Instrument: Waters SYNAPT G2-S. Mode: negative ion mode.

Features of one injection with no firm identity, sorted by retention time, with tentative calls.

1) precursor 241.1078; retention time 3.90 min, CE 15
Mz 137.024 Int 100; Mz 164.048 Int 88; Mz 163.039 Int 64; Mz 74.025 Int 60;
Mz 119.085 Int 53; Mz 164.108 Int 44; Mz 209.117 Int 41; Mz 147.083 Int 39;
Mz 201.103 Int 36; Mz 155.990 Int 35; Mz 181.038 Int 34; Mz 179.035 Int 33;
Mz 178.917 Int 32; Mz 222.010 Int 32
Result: Best ion formula, uncertain: C12H17O5-.

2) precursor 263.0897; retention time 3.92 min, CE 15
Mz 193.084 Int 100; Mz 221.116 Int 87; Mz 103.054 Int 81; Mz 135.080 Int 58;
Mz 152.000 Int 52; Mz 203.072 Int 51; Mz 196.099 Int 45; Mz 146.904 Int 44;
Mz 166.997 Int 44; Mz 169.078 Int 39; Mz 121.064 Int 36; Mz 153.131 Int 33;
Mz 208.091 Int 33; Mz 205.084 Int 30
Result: Best ion formula, uncertain: C12H16NaO5-. This ion alone may not settle the call. Some main peaks are unassigned, so the spectrum may be mixed.

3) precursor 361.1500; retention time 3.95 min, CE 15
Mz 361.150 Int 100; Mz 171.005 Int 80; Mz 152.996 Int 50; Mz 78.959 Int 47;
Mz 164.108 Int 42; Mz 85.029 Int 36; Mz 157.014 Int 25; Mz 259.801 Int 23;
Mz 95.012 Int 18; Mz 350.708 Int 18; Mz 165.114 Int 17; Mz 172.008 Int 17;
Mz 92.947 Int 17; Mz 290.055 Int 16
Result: Best ion formula, uncertain: C16H25O9-. Some main peaks are unassigned, so the spectrum may be mixed.

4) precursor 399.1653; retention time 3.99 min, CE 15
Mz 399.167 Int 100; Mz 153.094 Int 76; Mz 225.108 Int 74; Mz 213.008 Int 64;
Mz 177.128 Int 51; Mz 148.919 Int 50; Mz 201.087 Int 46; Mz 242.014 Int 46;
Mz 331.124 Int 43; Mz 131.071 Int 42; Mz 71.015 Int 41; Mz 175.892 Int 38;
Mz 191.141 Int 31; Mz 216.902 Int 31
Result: Formula: undetermined. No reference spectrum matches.

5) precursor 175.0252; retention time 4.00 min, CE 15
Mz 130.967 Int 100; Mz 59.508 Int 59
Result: Best ion formula, uncertain: C6H7O6-. This scan alone may not settle the call. Some main peaks are unassigned, so the spectrum may be mixed. The spectrum may be mixed.

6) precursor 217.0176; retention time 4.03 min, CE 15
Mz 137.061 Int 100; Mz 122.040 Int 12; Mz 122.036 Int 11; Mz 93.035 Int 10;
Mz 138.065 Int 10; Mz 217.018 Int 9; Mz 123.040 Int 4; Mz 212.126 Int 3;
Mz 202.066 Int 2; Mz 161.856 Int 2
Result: C8H9O5S-; most likely C8H10O5S as [M-H]-. No structure assigned. This scan alone may not settle the call. (p = 0.92).
Chance of each structure for C8H10O5S [M-H]-: (5-ethyl-2-hydroxyphenyl)oxidanesulfonic acid, CCc1ccc(O)c(OS(=O)(=O)O)c1 (0.14) | 2-methoxy-4-methylphenol sulfate, COc1cc(C)ccc1OS(=O)(=O)O (0.07) | something else (0.79)
Annotated peaks: 93.035 C6H5O- (loss of C2H4O4S) | 137.061 C8H9O2- (loss of SO3) | 217.018 C8H9O5S- (precursor)

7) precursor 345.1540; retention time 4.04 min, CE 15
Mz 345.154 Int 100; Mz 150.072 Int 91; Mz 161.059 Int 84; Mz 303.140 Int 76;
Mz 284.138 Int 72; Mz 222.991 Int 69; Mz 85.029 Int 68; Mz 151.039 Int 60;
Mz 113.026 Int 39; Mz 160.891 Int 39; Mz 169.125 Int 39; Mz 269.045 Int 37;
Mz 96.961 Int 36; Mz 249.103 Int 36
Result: Best ion formula, uncertain: C16H25O8-. This scan alone may not settle the call. Some main peaks are unassigned, so the spectrum may be mixed.

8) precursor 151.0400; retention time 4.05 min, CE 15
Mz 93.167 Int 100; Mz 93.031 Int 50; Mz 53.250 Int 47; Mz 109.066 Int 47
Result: Best ion formula, uncertain: C8H7O3-. Possibly formed in the source. Some main peaks are unassigned, so the spectrum may be mixed.

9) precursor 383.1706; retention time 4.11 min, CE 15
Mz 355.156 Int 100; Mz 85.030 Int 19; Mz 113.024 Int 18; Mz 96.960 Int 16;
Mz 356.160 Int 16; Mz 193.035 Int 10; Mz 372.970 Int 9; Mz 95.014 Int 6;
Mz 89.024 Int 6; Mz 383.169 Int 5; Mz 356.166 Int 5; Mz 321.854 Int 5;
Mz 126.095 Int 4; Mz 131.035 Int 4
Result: Best ion formula, uncertain: C19H27O8-. Some main peaks are unassigned, so the spectrum may be mixed.

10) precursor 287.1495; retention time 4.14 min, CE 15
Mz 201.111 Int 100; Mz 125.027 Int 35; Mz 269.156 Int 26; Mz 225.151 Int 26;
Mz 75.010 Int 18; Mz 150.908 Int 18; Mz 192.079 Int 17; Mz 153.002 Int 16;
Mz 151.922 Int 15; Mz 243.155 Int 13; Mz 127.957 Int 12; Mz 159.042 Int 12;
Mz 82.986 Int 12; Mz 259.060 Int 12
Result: Best ion formula, uncertain: C14H23O6-. This scan alone may not settle the call. Some main peaks are unassigned, so the spectrum may be mixed.

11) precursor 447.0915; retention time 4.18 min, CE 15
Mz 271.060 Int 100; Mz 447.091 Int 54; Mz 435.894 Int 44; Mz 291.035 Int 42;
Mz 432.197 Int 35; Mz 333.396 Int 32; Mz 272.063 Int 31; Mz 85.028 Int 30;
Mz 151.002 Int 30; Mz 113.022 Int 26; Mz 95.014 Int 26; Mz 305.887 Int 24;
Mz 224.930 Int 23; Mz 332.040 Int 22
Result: C21H19O11-; most likely C21H20O11 as [M-H]-. No structure assigned.

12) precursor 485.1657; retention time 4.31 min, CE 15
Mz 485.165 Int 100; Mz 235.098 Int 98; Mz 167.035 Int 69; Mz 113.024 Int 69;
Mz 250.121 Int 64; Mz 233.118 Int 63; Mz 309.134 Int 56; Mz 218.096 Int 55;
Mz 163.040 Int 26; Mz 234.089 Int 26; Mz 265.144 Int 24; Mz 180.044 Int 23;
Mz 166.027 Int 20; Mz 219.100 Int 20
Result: C22H29O12-; most likely C22H30O12 as [M-H]-. No structure assigned. (p = 0.80).
Annotated peaks: 113.024 C5H5O3- | 163.040 C9H7O3- | 167.035 C8H7O4- | 233.118 C14H17O3- | 235.098 C13H15O4- | 265.144 C15H21O4- | 309.134 C16H21O6- (loss of C6H8O6) | 485.165 C22H29O12- (precursor)

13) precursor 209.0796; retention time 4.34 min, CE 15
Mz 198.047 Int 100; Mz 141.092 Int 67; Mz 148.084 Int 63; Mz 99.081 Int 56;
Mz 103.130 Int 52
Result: The ion is C9H14NaO4-. This ion alone may not settle the call. Some main peaks are unassigned, so the spectrum may be mixed.

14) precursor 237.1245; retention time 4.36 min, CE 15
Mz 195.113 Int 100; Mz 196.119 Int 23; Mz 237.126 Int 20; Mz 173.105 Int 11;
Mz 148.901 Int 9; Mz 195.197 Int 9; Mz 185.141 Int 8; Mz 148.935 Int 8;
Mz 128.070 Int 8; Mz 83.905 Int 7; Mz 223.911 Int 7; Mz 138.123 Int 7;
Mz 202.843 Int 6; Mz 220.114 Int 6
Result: C12H17N2O3-; most likely C12H18N2O3 as [M-H]-. No structure assigned. This scan alone may not settle the call. (p = 0.79).
Annotated peaks: 128.070 C6H10NO2- (loss of C6H7NO) | 195.113 C10H15N2O2- (loss of C2H2O) | 237.126 C12H17N2O3- (precursor)

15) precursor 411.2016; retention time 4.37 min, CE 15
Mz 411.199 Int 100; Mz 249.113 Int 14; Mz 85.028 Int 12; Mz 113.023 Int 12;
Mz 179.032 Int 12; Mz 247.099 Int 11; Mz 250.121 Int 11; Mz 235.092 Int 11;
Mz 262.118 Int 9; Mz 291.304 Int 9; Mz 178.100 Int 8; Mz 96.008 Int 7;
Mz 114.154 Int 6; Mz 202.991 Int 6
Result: Best ion formula, uncertain: C21H31O8-.
